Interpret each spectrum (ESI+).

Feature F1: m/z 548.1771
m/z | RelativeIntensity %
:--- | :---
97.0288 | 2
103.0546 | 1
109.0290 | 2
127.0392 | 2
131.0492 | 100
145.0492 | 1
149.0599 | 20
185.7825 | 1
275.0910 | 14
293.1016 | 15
Formula candidates: C26H30NO12+ (96% of fragment height). Assuming C26H30NO12+: assigned ions: 293.1016 C15H17O6+, 275.0910 C15H15O5+, 149.0599 C9H9O2+, 131.0492 C9H7O+. Elutes at 5.5 min.

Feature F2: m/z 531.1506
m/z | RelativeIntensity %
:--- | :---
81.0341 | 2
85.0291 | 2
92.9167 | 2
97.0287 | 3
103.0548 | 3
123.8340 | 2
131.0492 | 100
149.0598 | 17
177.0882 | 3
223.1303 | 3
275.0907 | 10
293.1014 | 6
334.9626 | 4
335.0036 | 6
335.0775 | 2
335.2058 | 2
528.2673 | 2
Formula candidates: C21H32NaO12S+ (85% of fragment height). Elutes at 5.5 min.

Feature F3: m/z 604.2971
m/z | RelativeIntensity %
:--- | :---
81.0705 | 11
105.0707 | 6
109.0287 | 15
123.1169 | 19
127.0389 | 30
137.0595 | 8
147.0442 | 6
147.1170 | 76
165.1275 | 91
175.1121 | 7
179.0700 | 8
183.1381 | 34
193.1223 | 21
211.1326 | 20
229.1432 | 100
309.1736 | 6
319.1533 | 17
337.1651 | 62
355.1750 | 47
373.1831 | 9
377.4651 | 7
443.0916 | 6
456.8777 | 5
Formula candidates: C28H46NO13+ (92% of fragment height). Top candidate: [M+NH4]+ of C28H42O13. Assuming C28H46NO13+: fragments: 355.1750 C18H27O7+, 337.1651 C18H25O6+, 319.1533 C18H23O5+, 229.1432 C12H21O4+, 211.1326 C12H19O3+, 193.1223 C12H17O2+, 183.1381 C11H19O2+, 179.0700 C10H11O3+, 175.1121 C12H15O+, 165.1275 C11H17O+, 147.1170 C11H15+, 147.0442 C9H7O2+, 137.0595 C8H9O2+, 127.0389 C6H7O3+, 123.1169 C9H15+, 109.0287 C6H5O2+, 105.0707 C8H9+, 81.0705 C6H9+. Elutes at 5.5 min.

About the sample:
Organism: Sanguisorba minor
Mass spectrometer: Orbitrap Fusion
Setting: botanical garden, adult live plants
Material: stem
Data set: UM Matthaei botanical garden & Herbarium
